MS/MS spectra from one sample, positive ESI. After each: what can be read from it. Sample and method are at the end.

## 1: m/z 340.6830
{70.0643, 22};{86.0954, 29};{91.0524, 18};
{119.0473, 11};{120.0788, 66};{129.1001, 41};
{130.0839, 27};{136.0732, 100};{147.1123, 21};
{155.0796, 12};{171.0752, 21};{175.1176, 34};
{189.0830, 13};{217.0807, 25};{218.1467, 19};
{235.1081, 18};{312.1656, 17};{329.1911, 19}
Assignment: Fragments with one fitting formula: 86.0954 C5H12N+, 70.0643 C4H8N+. Observed at 1.4 min.

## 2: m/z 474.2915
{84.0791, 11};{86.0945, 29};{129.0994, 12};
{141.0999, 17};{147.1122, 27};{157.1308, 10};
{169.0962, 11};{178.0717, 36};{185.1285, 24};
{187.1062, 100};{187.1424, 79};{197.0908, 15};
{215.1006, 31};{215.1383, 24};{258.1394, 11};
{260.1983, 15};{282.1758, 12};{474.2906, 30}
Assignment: Fragments with one fitting formula: 86.0945 C5H12N+, 84.0791 C5H10N+. Observed at 1.4 min.

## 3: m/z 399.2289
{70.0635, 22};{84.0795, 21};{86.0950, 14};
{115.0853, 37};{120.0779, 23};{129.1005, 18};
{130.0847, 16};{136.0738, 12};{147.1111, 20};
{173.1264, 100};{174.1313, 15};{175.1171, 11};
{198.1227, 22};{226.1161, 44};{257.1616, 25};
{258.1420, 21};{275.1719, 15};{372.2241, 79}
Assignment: Fragments with one fitting formula: 115.0853 C5H11N2O+, 86.0950 C5H12N+, 84.0795 C5H10N+, 70.0635 C4H8N+. Observed at 1.5 min.

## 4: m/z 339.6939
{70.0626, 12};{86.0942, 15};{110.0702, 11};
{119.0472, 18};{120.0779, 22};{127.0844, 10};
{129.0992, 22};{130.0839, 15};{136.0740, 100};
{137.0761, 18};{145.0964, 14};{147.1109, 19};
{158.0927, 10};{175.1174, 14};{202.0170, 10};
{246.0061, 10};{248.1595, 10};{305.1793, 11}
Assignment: Fragments with one fitting formula: 86.0942 C5H12N+. Observed at 1.6 min.

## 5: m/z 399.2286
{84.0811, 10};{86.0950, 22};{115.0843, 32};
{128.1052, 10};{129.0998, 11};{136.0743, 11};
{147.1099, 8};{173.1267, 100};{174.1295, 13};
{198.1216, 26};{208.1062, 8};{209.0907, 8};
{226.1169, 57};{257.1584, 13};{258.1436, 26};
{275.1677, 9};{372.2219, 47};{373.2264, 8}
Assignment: Fragments with one fitting formula: 147.1099 C6H15N2O2+, 115.0843 C5H11N2O+, 86.0950 C5H12N+, 84.0811 C5H10N+. Observed at 1.6 min.

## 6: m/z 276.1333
{72.0791, 5} <C4H10N+>;{103.0525, 6} <C8H7+ (C6H11N3O3 lost)>;{110.0683, 8};
{118.0632, 10} <C8H8N+ (C6H10N2O3 lost)>;{120.0792, 17};{129.1002, 14};
{130.0642, 9} <C9H8N+ (C5H10N2O3 lost)>;{130.0860, 10} <C6H12NO2+ (C8H6N2O lost)>;{132.0784, 14} <C9H10N+ (C5H8N2O3 lost)>;
{142.0659, 5};{144.0785, 15} <C10H10N+ (C4H8N2O3 lost)>;{146.0581, 51} <C9H8NO+ (C5H10N2O2 lost)>;
{158.0893, 4} <C6H12N3O2+ (C8H6O lost)>;{159.0891, 8} <C10H11N2+ (C4H7NO3 lost)>;{170.0588, 12} <C11H8NO+ (C3H10N2O2 lost)>;
{188.0689, 100} <C11H10NO2+ (C3H8N2O lost)>;{189.0735, 11};{248.1585, 4}
Assignment: [M+H]+ of C14H17N3O3; a weak lead is Alanyl-tryptophan, CC(N)C(=O)NC(Cc1c[nH]c2ccccc12)C(=O)O or something close to it. Class: Carboxylic acids and derivatives. (p = 0.69). Observed at 1.6 min.
Candidates for C14H17N3O3 [M+H]+, with the chance of each: Alanyl-tryptophan, CC(N)C(=O)NC(Cc1c[nH]c2ccccc12)C(=O)O, p=0.69 | something else, p=0.31

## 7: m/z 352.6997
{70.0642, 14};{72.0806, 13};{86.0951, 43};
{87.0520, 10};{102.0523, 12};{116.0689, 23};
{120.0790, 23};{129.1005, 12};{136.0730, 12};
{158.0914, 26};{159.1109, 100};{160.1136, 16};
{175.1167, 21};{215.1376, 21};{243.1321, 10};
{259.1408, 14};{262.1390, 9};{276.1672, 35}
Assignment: Fragments with one fitting formula: 116.0689 C5H10NO2+, 102.0523 C4H8NO2+, 86.0951 C5H12N+, 72.0806 C4H10N+, 70.0642 C4H8N+. Observed at 1.7 min.

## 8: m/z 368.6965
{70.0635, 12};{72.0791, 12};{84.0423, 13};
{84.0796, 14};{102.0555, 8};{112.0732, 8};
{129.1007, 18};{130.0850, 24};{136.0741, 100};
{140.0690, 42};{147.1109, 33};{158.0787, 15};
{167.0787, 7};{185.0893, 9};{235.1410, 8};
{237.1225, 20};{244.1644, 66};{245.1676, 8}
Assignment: Fragments with one fitting formula: 102.0555 C4H8NO2+, 84.0796 C5H10N+, 72.0791 C4H10N+, 70.0635 C4H8N+. Observed at 1.8 min.

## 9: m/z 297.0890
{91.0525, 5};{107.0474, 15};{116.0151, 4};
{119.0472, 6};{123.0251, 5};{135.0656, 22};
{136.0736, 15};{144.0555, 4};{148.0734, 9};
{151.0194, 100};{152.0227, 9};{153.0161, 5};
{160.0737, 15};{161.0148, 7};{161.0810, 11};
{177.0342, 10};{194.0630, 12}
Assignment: Formula candidates: C13H17N2O4S+, score 0.63. The first would be C13H16N2O4S as [M+H]+. If C13H17N2O4S+: fragments: 194.0630 C10H12NOS+, 177.0342 C10H9OS+, 161.0810 C7H13O4+, 161.0148 C8H5N2S+, 160.0737 C10H10NO+, 153.0161 C7H5O4+, 151.0194 C8H7OS+, 148.0734 C9H10NO+, 135.0656 C5H11O4+, 123.0251 C7H7S+, 119.0472 C8H7O+, 116.0151 C4H6NOS+, 107.0474 C7H7O+, 91.0525 C7H7+. Observed at 2.0 min.

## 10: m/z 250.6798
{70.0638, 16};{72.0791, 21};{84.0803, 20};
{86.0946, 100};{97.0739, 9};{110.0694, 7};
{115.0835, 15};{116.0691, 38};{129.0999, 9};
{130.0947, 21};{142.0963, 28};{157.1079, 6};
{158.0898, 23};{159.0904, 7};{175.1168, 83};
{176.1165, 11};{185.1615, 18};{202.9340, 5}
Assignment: Unassigned. Observed at 2.0 min.

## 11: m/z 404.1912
{70.0628, 16} <C4H8N+>;{84.0786, 7} <C5H10N+>;{86.0954, 12} <C5H12N+>;
{110.0688, 12} <C5H8N3+>;{129.0997, 20};{130.0626, 19} <C9H8N+>;
{132.0789, 17} <C9H10N+>;{142.0636, 14} <C10H8N+>;{157.0935, 8};
{159.0900, 100} <C10H11N2+>;{160.0915, 11};{170.0579, 57} <C11H8NO+>;
{170.0950, 11} <C12H12N+>;{171.0607, 11};{187.0860, 16} <C11H11N2O+>;
{200.0995, 12};{218.1130, 8} <C8H16N3O4+ (C11H10N2O lost)>;{229.1155, 8} <C10H17N2O4+ (C9H9N3O lost)>
Assignment: [M+H]+ of C19H25N5O5; a weak lead is CC(NC(=O)C(CCC(N)=O)NC(=O)C(N)Cc1c[nH]c2ccccc12)C(=O)O or something close to it. (p = 0.66). Observed at 2.0 min.
Candidates for C19H25N5O5 [M+H]+, with the chance of each: CC(NC(=O)C(CCC(N)=O)NC(=O)C(N)Cc1c[nH]c2ccccc12)C(=O)O, p=0.66 | something else, p=0.34

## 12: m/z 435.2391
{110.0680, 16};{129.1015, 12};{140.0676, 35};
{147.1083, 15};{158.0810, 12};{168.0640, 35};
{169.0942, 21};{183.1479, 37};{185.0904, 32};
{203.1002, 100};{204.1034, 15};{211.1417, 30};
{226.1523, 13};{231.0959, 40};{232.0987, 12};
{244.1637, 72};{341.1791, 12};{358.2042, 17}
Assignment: Probably not a sample metabolite as such: magnesium adduct ion, MgC15H38N3O8Na+. (p = 0.59). Observed at 2.1 min.

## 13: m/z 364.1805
{72.0787, 24} <C4H10N+>;{86.0946, 17} <C5H12N+>;{104.0502, 16} <C7H6N+>;
{110.0697, 100};{111.0714, 12};{129.1012, 12};
{155.0898, 71};{158.0930, 14} <C9H13NNa+>;{176.0823, 12};
{186.0853, 12};{249.0978, 32};{250.1013, 10};
{260.1111, 10};{266.1222, 57};{287.1227, 10} <C15H20NaO4+ (CH7N3O lost)>;
{288.1068, 28};{305.1369, 24} <C15H22NaO5+ (CH5N3 lost)>;{323.1468, 30}
Assignment: Tentative composition C16H27N3NaO5+. This ion alone may not settle the call. (p = 0.60). Observed at 2.2 min.

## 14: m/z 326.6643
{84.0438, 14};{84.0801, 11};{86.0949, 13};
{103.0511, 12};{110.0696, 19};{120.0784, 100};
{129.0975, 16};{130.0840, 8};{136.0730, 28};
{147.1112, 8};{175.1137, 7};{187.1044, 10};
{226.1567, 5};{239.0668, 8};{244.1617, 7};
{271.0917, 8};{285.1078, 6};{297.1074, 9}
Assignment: Fragments with one fitting formula: 86.0949 C5H12N+, 84.0801 C5H10N+. Observed at 2.2 min.

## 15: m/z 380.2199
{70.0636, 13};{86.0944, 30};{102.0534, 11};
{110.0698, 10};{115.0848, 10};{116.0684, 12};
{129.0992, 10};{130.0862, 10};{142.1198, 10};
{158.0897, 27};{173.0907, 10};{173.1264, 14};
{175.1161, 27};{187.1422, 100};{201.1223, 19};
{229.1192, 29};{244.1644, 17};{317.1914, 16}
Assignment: Fragments with one fitting formula: 116.0684 C5H10NO2+, 115.0848 C5H11N2O+, 102.0534 C4H8NO2+, 86.0944 C5H12N+, 70.0636 C4H8N+. Observed at 2.3 min.

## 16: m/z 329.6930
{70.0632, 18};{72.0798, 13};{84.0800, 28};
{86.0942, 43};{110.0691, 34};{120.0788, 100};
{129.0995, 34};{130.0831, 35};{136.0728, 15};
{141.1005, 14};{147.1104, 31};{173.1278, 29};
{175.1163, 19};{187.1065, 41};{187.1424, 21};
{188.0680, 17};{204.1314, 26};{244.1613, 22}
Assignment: Fragments with one fitting formula: 86.0942 C5H12N+, 84.0800 C5H10N+, 72.0798 C4H10N+, 70.0632 C4H8N+. Observed at 2.3 min.

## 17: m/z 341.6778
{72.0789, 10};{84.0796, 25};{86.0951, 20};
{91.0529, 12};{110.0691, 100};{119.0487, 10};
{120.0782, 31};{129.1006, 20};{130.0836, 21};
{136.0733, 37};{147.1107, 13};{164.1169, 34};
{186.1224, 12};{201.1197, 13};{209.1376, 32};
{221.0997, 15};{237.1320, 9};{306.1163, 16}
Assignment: Fragments with one fitting formula: 86.0951 C5H12N+, 84.0796 C5H10N+, 72.0789 C4H10N+. Observed at 2.3 min.

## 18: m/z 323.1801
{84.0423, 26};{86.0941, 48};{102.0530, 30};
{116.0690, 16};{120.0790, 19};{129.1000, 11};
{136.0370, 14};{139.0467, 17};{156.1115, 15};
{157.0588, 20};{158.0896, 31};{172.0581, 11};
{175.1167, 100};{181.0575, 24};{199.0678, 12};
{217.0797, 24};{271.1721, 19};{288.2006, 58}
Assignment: Fragments with one fitting formula: 116.0690 C5H10NO2+, 102.0530 C4H8NO2+, 86.0941 C5H12N+. Observed at 2.3 min.

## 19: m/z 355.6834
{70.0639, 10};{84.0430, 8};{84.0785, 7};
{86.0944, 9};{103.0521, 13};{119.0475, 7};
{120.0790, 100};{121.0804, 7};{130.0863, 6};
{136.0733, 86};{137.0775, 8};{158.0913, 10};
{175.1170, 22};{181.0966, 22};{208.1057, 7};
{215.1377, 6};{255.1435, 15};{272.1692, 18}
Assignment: Fragments with one fitting formula: 86.0944 C5H12N+, 84.0785 C5H10N+, 70.0639 C4H8N+. Observed at 2.3 min.

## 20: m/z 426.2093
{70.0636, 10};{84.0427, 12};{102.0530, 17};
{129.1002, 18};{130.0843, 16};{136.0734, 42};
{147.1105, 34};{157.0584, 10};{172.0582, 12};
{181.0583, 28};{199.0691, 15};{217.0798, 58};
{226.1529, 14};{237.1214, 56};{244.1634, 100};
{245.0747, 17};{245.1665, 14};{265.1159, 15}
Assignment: Fragments with one fitting formula: 102.0530 C4H8NO2+, 70.0636 C4H8N+. Observed at 2.4 min.

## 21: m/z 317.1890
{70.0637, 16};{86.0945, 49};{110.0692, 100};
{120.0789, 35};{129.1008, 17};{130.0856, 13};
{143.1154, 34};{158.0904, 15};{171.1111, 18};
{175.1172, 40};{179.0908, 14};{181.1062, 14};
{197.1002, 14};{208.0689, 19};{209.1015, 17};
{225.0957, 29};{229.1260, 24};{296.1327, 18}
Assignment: Fragments with one fitting formula: 86.0945 C5H12N+, 70.0637 C4H8N+. Observed at 2.4 min.

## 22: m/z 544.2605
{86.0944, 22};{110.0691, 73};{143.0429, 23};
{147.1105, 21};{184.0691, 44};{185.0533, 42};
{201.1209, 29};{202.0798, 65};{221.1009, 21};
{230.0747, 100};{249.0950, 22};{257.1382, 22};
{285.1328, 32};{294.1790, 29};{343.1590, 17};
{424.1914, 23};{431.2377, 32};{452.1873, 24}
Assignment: Fragments with one fitting formula: 86.0944 C5H12N+. Observed at 2.4 min.

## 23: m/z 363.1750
{84.0424, 21};{84.0789, 16} <C5H10N+>;{86.0946, 23} <C5H12N+>;
{102.0530, 17} <C4H8NO2+>;{110.0690, 100} <C5H8N3+>;{120.0783, 30};
{130.0840, 21};{141.0634, 19};{147.1109, 19} <C6H15N2O2+>;
{159.0745, 17} <C6H11N2O3+>;{176.0795, 15} <C9H10N3O+ (C7H13N3O3 lost)>;{201.1204, 23};
{220.1168, 13} <C10H14N5O+ (C6H9NO3 lost)>;{221.1003, 47} <C10H13N4O2+ (C6H10N2O2 lost)>;{239.1005, 15} <C11H15N2O4+ (C5H8N4 lost)>;
{249.0955, 35} <C11H13N4O3+ (C5H10N2O lost)>;{257.1374, 17} <C14H17N4O+ (C2H6N2O3 lost)>;{294.1780, 15}
Assignment: Likely Thyrotropin releasing hormone, NC(=O)C1CCCN1C(=O)C(Cc1cnc[nH]1)NC(=O)C1CCC(=O)N1 or a close isomer (C16H22N6O4, [M+H]+). (p = 0.75). Observed at 2.4 min.
Candidates, with the chance of each: Thyrotropin releasing hormone, NC(=O)C1CCCN1C(=O)C(Cc1cnc[nH]1)NC(=O)C1CCC(=O)N1 as [M+H]+, p=0.75 | NC(=O)CCC(N)C(=O)NC(Cc1cnc[nH]1)C(=O)N1CCCC1C(=O)O as [M+H-H2O]+, p=0.03 | something else, p=0.22

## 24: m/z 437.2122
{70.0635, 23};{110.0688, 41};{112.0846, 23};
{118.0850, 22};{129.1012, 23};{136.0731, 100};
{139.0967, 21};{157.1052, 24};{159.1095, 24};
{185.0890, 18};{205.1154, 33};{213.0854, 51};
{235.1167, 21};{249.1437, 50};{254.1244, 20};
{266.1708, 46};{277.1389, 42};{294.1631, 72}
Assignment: Fragments with one fitting formula: 118.0850 C5H12NO2+, 70.0635 C4H8N+. Observed at 2.5 min.

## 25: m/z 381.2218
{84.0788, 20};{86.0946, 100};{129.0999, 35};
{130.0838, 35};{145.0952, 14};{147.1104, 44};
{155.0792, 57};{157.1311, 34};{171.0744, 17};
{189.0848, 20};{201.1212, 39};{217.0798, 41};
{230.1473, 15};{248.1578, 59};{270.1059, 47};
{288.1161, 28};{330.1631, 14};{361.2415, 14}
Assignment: Fragments with one fitting formula: 147.1104 C6H15N2O2+, 86.0946 C5H12N+, 84.0788 C5H10N+. Formula candidates: C17H29N6O4+, score 0.33. Observed at 2.5 min.

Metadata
Organism or sample type: Mus musculus
Mass spectrometer: maXis
Material: feces
Sex: female
Health: unhealthy (Salmonella infected)
Extract: 50% methanol
Treatment: Salmonella infection
Time: day 15
Method: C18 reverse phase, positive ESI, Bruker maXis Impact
Study: SEED - Mouse Fecal Samples
MassIVE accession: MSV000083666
